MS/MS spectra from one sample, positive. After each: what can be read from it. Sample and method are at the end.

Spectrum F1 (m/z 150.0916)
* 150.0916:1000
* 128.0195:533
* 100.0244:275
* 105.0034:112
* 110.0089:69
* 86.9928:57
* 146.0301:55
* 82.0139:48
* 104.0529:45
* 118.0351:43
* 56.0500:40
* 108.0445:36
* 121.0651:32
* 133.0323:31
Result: Best ion formula, uncertain: C9H12NO+. This ion alone may not settle the call. Eluted at 0.4 min.

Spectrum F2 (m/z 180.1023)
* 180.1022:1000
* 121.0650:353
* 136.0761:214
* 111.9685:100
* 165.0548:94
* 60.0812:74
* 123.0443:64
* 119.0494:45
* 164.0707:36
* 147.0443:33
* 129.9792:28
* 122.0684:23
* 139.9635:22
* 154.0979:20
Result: C10H14NO2+; most likely C10H13NO2 as [M+H]+. No structure assigned. Eluted at 0.4 min.
Structure candidates for C10H13NO2 [M+H]+, most likely first: fusaric acid, CCCCc1ccc(C(=O)O)nc1, p=0.06 | CC(O)=C1CC(=O)C2=C1CCCN2, p=0.05 | none of these, p=0.89
Peaks: 60.0812: C3H10N+ | 119.0494: C8H7O+ | 121.0650: C8H9O+ | 123.0443: C7H7O2+ | 136.0761: C8H10NO+ | 164.0707: C9H10NO2+ | 180.1022: C10H14NO2+ (precursor)

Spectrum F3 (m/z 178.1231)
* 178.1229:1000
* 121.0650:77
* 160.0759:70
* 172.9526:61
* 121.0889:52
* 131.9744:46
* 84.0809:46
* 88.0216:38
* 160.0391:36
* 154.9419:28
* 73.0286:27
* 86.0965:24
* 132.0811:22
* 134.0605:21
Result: C11H16NO+; most likely C11H15NO as [M+H]+. No structure assigned. Eluted at 0.5 min.

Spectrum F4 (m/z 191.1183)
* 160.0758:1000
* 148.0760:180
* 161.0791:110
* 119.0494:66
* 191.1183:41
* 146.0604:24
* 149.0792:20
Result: [M+H]+ of C11H14N2O, probably N-Methylserotonin, CNCCc1c[nH]c2ccc(O)cc12. Eluted at 0.5 min.
Structure candidates for C11H14N2O [M+H]+, most likely first: N-Methylserotonin, CNCCc1c[nH]c2ccc(O)cc12, p=0.76 | none of these, p=0.24
Peaks: 119.0494: C8H7O+ | 148.0760: C9H10NO+ | 160.0758: C10H10NO+ | 191.1183: C11H15N2O+ (precursor)

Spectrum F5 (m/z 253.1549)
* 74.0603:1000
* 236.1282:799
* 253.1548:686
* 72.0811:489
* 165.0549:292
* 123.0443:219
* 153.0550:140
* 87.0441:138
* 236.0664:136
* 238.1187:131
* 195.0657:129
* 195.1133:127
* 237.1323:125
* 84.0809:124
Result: [M+H]+ of C13H20N2O3; best candidate, uncertain: N-(4-aminobutyl)-3-(3,4-dihydroxyphenyl)propanimidic acid, NCCCCNC(=O)CCc1ccc(O)c(O)c1. Eluted at 0.5 min.
Structure candidates for C13H20N2O3 [M+H]+, most likely first: N-(4-aminobutyl)-3-(3,4-dihydroxyphenyl)propanimidic acid, NCCCCNC(=O)CCc1ccc(O)c(O)c1, p=0.58 | none of these, p=0.42
Peaks: 72.0811: C4H10N+ | 74.0603: C3H8NO+ | 84.0809: C5H10N+ | 87.0441: C4H7O2+ | 123.0443: C7H7O2+ | 153.0550: C8H9O3+ | 165.0549: C9H9O3+ | 195.1133: C10H15N2O2+ | 236.1282: C13H18NO3+ | 253.1548: C13H21N2O3+ (precursor)

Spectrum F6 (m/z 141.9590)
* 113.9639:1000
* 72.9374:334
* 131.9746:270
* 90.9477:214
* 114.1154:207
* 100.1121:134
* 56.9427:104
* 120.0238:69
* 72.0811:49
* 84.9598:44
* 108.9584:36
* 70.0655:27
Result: Reads as inorganic or metal-containing ion. Eluted at 0.5 min.

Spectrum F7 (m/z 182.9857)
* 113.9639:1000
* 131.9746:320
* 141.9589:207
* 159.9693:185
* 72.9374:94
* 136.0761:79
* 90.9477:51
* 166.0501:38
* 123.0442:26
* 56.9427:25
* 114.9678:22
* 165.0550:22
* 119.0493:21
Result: Reads as inorganic or metal-containing ion. Eluted at 0.5 min.

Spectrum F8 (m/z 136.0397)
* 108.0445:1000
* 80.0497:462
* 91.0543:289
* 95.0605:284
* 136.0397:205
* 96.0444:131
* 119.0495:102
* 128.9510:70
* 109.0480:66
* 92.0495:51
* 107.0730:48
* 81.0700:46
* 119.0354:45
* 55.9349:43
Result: [M+H-H2O]+ of C7H7NO3; best candidate, uncertain: 5-Aminosalicylic acid, Nc1ccc(O)c(C(=O)O)c1. Eluted at 0.5 min.
Structure candidates for C7H7NO3 [M+H-H2O]+, most likely first: 5-Aminosalicylic acid, Nc1ccc(O)c(C(=O)O)c1, p=0.61 | 3-Hydroxyanthranilic acid, Nc1c(O)cccc1C(=O)O, p=0.06 | 3-aminosalicylic acid, Nc1cccc(C(=O)O)c1O, p=0.04 | none of these, p=0.29
Peaks: 80.0497: C5H6N+ | 92.0495: C6H6N+ | 108.0445: C6H6NO+ | 136.0397: C7H6NO2+ (precursor)

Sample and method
Organism or sample type: Homo sapiens
Instrument: Q Exactive
Study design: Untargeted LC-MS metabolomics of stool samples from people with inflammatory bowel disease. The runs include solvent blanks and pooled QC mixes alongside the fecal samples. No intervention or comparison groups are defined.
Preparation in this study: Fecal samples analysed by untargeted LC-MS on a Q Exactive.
Sample metadata: material: feces; clinical group: inflammatory bowel disease
Data set: IBD Stool Samples Metabolomics
